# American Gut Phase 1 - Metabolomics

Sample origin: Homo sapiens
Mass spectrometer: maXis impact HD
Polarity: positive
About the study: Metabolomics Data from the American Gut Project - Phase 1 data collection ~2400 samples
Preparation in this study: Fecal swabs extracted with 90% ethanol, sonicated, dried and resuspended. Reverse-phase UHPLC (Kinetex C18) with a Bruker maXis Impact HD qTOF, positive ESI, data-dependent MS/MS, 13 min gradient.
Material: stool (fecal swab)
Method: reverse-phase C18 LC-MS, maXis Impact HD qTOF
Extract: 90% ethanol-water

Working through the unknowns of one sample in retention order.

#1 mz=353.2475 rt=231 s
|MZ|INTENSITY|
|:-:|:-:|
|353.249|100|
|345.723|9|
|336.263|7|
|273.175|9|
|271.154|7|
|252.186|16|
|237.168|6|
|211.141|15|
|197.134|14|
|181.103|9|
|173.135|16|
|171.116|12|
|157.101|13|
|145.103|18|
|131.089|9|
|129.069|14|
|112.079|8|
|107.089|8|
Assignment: Best ion formula, uncertain: C24H33O2+.

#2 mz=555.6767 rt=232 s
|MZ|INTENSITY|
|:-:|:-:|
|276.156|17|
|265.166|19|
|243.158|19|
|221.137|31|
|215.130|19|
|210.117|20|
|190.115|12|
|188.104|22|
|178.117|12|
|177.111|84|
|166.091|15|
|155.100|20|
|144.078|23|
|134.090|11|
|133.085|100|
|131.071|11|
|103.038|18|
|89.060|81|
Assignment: By mass alone: 131.071 C6H11O3+, 89.060 C4H9O2+. Possible markers: 89.060 (polyethylene glycol unit).

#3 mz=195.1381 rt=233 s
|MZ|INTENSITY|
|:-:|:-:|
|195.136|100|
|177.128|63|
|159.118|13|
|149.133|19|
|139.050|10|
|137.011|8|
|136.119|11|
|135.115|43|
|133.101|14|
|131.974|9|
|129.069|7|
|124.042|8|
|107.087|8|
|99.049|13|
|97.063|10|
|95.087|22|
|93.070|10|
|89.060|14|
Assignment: Neutral losses: H2O to 177.128, 2 H2O to 159.118, CH2O2 to 149.133. By mass alone: 149.133 C11H17+, 93.070 C7H9+, 89.060 C4H9O2+. Possible markers: 89.060 (polyethylene glycol unit).
